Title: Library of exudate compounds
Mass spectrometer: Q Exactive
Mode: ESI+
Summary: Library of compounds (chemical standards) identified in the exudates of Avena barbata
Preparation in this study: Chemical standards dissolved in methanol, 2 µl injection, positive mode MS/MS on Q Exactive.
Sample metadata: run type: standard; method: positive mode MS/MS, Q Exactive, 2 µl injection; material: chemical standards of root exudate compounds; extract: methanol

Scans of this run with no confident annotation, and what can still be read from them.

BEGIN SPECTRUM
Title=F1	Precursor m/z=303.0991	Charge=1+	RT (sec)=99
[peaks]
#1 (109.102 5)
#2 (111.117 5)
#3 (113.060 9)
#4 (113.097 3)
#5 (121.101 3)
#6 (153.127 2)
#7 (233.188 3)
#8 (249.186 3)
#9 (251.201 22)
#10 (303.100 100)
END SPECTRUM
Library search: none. Formula: undetermined. Fragments with one fitting formula: 121.101 C9H13+, 113.097 C7H13O+, 113.060 C6H9O2+, 111.117 C8H15+, 109.102 C8H13+.

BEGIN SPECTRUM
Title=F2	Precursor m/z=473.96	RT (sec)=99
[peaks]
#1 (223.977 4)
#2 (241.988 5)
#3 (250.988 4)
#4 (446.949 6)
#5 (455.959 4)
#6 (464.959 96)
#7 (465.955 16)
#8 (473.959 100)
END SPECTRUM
Reads as inorganic or metal-containing ion.

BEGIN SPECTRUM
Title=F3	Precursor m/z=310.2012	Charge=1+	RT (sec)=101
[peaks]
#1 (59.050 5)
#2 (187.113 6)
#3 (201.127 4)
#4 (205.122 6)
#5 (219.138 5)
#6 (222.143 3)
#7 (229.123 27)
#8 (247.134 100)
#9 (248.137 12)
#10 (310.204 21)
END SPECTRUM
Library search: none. Formula: undetermined.

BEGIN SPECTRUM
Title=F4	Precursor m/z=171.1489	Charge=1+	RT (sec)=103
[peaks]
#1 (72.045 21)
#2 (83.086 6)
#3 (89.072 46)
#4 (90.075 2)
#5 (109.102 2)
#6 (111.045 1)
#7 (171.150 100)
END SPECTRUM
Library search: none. Formula: undetermined. Fragments with one fitting formula: 109.102 C8H13+, 89.072 C3H9N2O+, 83.086 C6H11+, 72.045 C3H6NO+.

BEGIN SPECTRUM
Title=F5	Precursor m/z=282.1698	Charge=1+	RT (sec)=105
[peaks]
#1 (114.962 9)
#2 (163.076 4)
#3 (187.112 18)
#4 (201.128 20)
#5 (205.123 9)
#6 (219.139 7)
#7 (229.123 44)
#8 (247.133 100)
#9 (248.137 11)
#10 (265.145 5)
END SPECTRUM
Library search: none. Formula: undetermined.

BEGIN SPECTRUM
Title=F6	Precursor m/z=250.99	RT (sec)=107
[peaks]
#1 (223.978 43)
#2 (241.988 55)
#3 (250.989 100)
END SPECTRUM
Reads as inorganic or metal-containing ion.

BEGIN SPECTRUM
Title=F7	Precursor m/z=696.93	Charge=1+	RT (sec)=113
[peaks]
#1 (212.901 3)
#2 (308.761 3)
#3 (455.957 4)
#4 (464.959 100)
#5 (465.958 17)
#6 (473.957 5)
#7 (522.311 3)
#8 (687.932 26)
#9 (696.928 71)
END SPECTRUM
Reads as inorganic or metal-containing ion.

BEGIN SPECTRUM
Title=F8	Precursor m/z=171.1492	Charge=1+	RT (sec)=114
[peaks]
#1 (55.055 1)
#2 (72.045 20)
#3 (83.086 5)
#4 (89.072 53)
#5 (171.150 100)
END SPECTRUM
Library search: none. Formula: undetermined. Fragments with one fitting formula: 89.072 C3H9N2O+, 83.086 C6H11+, 72.045 C3H6NO+.

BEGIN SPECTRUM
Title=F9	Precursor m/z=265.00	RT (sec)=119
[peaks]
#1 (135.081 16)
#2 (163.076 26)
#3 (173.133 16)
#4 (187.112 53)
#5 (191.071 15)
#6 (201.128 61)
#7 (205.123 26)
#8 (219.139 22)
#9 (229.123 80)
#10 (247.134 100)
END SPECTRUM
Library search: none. Formula: undetermined.

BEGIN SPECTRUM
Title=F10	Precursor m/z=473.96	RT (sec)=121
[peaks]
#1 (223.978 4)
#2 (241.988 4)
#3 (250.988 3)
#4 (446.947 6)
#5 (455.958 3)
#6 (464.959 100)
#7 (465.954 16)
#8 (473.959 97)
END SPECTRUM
Reads as inorganic or metal-containing ion.

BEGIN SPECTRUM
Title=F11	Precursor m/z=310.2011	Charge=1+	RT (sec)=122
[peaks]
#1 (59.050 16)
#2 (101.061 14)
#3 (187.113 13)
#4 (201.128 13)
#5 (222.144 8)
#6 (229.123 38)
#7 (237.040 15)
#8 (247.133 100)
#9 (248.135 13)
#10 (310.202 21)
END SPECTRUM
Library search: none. Formula: undetermined. Fragments with one fitting formula: 101.061 C5H9O2+.

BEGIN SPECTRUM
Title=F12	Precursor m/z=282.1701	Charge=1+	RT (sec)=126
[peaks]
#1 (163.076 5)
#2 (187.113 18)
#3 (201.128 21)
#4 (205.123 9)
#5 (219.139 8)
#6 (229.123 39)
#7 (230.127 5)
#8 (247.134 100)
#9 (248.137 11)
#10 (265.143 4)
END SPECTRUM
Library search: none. Formula: undetermined.

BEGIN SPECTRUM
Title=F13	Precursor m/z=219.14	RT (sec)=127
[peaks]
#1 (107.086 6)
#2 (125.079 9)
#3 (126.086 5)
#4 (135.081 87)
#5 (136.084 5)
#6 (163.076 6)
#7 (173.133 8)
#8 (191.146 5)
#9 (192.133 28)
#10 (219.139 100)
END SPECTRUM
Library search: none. Formula: undetermined. Fragments with one fitting formula: 173.133 C13H17+, 135.081 C9H11O+, 107.086 C8H11+.

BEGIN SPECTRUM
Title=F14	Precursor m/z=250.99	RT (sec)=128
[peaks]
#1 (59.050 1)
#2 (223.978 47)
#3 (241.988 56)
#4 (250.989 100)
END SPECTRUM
Reads as inorganic or metal-containing ion.

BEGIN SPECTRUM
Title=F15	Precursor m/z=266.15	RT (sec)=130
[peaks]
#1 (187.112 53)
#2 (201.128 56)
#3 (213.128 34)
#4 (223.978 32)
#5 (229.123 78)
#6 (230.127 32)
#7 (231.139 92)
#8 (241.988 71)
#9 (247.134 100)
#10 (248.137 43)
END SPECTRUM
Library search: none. Formula: undetermined.

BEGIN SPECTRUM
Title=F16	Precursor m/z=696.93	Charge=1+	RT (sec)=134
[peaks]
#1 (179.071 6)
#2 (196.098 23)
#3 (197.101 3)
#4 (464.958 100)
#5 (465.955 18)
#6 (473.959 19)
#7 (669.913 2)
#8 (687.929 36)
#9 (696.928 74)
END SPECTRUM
Reads as inorganic or metal-containing ion.

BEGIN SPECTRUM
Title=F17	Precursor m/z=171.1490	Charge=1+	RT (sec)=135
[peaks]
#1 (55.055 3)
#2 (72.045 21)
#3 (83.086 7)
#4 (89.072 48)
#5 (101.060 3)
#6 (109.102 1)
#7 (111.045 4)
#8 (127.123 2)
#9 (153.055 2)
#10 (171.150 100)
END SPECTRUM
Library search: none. Formula: undetermined. Fragments with one fitting formula: 127.123 C7H15N2+, 89.072 C3H9N2O+, 83.086 C6H11+, 72.045 C3H6NO+, 55.055 C4H7+.

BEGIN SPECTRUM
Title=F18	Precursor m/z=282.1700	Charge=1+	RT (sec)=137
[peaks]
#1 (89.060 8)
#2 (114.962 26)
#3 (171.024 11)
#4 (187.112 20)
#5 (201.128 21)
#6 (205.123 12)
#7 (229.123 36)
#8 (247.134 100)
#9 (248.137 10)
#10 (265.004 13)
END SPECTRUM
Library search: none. Formula: undetermined. Fragments with one fitting formula: 89.060 C4H9O2+.

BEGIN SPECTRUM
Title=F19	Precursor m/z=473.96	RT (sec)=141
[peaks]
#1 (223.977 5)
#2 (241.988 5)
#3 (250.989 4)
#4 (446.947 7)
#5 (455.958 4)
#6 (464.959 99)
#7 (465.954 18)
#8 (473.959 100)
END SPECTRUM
Reads as inorganic or metal-containing ion.

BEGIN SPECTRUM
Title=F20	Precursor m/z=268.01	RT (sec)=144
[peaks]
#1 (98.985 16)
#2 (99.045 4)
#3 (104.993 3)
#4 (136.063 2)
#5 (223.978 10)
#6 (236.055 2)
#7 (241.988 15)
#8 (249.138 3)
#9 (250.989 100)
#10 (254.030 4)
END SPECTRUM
Reads as inorganic or metal-containing ion.

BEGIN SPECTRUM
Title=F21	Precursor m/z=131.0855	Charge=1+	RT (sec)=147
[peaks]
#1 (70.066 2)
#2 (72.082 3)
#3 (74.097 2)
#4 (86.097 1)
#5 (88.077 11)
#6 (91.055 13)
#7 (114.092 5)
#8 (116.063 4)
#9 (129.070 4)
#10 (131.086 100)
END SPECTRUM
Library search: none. Formula: undetermined. Fragments with one fitting formula: 129.070 C10H9+, 91.055 C7H7+. Often a marker: 91.055 (benzyl or tropylium); isomers are possible.

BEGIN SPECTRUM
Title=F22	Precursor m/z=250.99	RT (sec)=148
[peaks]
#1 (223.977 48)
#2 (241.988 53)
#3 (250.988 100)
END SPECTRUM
Reads as inorganic or metal-containing ion.

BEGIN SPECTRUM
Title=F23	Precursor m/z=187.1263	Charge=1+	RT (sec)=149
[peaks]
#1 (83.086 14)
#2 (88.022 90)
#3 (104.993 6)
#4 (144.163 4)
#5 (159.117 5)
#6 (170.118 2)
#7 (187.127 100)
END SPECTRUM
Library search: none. Formula: undetermined. Fragments with one fitting formula: 83.086 C6H11+.

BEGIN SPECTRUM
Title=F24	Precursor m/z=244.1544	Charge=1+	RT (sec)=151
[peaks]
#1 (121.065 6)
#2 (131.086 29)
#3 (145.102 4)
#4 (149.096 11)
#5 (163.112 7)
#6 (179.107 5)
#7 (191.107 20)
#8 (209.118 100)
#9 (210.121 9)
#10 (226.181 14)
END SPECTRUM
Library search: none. Formula: undetermined.

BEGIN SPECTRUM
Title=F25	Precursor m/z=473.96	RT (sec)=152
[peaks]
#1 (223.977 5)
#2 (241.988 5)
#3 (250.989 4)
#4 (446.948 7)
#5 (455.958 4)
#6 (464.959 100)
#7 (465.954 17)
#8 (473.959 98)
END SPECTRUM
Reads as inorganic or metal-containing ion.

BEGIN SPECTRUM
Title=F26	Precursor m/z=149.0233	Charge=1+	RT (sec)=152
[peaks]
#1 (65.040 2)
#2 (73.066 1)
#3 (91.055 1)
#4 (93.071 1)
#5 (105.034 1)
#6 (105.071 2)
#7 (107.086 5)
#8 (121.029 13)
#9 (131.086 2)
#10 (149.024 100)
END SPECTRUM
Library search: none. Formula: undetermined.

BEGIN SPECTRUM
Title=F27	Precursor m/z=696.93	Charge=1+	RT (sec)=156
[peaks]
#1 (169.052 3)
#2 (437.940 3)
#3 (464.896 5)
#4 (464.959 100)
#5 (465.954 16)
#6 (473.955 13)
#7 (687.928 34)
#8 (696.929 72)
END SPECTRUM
Reads as inorganic or metal-containing ion.

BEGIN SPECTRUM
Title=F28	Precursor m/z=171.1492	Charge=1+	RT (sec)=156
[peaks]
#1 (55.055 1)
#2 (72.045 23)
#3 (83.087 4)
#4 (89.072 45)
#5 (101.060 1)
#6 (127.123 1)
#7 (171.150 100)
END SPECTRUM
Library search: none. Formula: undetermined. Fragments with one fitting formula: 89.072 C3H9N2O+, 83.087 C6H11+, 72.045 C3H6NO+.

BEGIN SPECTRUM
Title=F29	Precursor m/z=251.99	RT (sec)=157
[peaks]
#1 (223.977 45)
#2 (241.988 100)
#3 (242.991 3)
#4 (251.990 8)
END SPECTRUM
Reads as inorganic or metal-containing ion.

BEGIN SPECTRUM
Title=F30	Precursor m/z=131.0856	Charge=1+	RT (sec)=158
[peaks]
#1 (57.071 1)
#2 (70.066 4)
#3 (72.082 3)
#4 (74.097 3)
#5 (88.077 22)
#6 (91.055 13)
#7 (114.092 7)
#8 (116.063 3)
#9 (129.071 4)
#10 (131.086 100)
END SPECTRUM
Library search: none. Formula: undetermined. Fragments with one fitting formula: 129.071 C10H9+, 91.055 C7H7+, 57.071 C4H9+. Often a marker: 91.055 (benzyl or tropylium); isomers are possible.

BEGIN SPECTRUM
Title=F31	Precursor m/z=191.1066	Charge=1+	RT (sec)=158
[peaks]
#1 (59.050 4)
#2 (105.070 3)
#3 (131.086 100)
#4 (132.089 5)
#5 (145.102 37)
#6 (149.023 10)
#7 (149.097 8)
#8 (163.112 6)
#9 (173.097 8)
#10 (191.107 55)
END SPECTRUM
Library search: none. Formula: undetermined. Fragments with one fitting formula: 149.097 C10H13O+, 145.102 C11H13+, 131.086 C10H11+.

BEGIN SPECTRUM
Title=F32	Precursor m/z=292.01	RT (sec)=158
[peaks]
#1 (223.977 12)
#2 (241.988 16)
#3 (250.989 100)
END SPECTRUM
Reads as inorganic or metal-containing ion.

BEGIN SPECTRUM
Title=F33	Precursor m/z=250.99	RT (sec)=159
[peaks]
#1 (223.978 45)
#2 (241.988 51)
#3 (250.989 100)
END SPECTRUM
Reads as inorganic or metal-containing ion.

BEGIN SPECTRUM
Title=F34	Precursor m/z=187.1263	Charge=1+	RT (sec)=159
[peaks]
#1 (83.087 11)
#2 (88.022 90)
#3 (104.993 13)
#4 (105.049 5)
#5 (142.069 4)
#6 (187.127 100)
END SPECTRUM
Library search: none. Formula: undetermined. Fragments with one fitting formula: 83.087 C6H11+.
